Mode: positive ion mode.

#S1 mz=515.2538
120.080 [100%]; 129.101 [42%]; 110.071 [31%] [C5H8N3+]; 303.142 [30%]; 400.194 [23%]; 207.114 [21%]; 235.117 [19%]; 136.075 [13%] [C8H10NO+]; 171.112 [11%] [C8H15N2O2+]; 86.096 [11%] [C5H12N+]; 121.082 [11%]; 237.122 [11%] [C12H17N2O3+]; 131.080 [8%] [C5H11N2O2+]; 401.196 [8%]; 166.060 [8%] [C7H8N3O2+]; 84.081 [8%] [C5H10N+]; 70.065 [8%] [C4H8N+]; 181.095 [8%] [C9H13N2O2+]; 230.146 [7%] [C10H20N3O3+]; 199.106 [7%] [C9H15N2O3+]; 159.077 [6%] [C6H11N2O3+]; 72.081 [6%] [C4H10N+]; 173.126 [6%] [C8H17N2O2+]; 304.144 [5%]; 265.117 [5%] [C13H17N2O4+]; 130.083 [5%]; 166.085 [5%] [C9H12NO2+]; 236.119 [4%]; 115.084 [4%] [C5H11N2O+]; 113.070 [4%] [C5H9N2O+]; 185.091 [4%] [C8H13N2O3+]; 269.159 [4%]; 103.052 [4%] [C8H7+]; 382.188 [4%]; 208.119 [4%]; 253.126 [4%].
Tentative composition C26H35N4O7+. Another ion of the same compound would help confirm this. (p = 0.60). tR 224 s.

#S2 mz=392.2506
120.080 [100%]; 86.096 [24%] [C5H12N+]; 233.163 [17%] [C14H21N2O+ (C7H13NO3 lost)]; 121.083 [14%]; 129.101 [7%]; 84.079 [5%] [C5H10N+]; 234.166 [5%]; 149.021 [4%]; 199.179 [4%]; 245.182 [3%]; 103.055 [3%]; 104.051 [3%]; 253.166 [3%]; 110.071 [3%]; 87.100 [3%]; 136.072 [2%]; 164.073 [2%]; 70.066 [2%]; 159.090 [2%]; 147.045 [2%].
Tentatively Phe-Leu-Ile, CCC(C)C(NC(=O)C(CC(C)C)NC(=O)C(N)Cc1ccccc1)C(=O)O or a related isomer (C21H33N3O4, [M+H]+). (p = 0.52). tR 226 s.

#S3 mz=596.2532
462.263 [100%]; 337.249 [48%] [C24H33O+]; 463.267 [33%]; 129.101 [15%]; 126.021 [14%] [C2H8NO3S+]; 319.241 [13%]; 338.254 [13%]; 227.140 [11%] [C16H19O+]; 208.062 [11%] [C7H14NO4S+]; 464.268 [7%]; 213.160 [7%] [C16H21+]; 480.275 [7%]; 199.146 [6%] [C15H19+]; 136.075 [6%] [C8H10NO+]; 86.096 [6%] [C5H12N+]; 120.079 [6%]; 320.242 [5%]; 209.131 [4%] [C16H17+]; 228.141 [4%]; 185.129 [4%]; 227.174 [4%]; 354.172 [4%]; 84.080 [4%]; 241.193 [4%]; 225.161 [4%]; 171.109 [3%]; 110.070 [3%]; 201.163 [3%]; 229.154 [3%]; 215.137 [3%]; 159.117 [3%]; 295.236 [3%]; 420.218 [3%]; 295.203 [3%]; 481.279 [3%]; 223.146 [2%].
Tentatively 3-Sulfocholyltaurine, CC(CCC(=O)NCCS(=O)(=O)O)C1CCC2C3C(O)CC4CC(OS(=O)(=O)O)CCC4(C)C3CC(O)C12C or a related isomer (C26H45NO10S2, [M+H]+). Class: Steroids and steroid derivatives. (p = 0.52). tR 236 s.
Possible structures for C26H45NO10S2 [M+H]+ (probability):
  3-Sulfocholyltaurine, CC(CCC(=O)NCCS(=O)(=O)O)C1CCC2C3C(O)CC4CC(OS(=O)(=O)O)CCC4(C)C3CC(O)C12C (40%)
  CC(CCC(=O)NCCS(=O)(=O)O)C1CCC2C3C(OS(=O)(=O)O)CC4CC(O)CCC4(C)C3CC(O)C12C (13%)
  CC(CCC(=O)NCCS(=O)(=O)O)C1CCC2C3C(OS(=O)(=O)O)C(O)C4CC(O)CCC4(C)C3CCC12C (6%)
  something else (41%)

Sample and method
Source: Mus musculus
Instrument: impact
Preparation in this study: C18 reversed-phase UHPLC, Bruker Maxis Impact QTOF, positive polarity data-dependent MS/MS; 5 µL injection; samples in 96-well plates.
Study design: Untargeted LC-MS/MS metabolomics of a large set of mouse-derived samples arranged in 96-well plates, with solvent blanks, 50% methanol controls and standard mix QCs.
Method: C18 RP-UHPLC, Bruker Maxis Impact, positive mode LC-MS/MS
Tags: GNPS, Metabolomics, mus musculus
Accession: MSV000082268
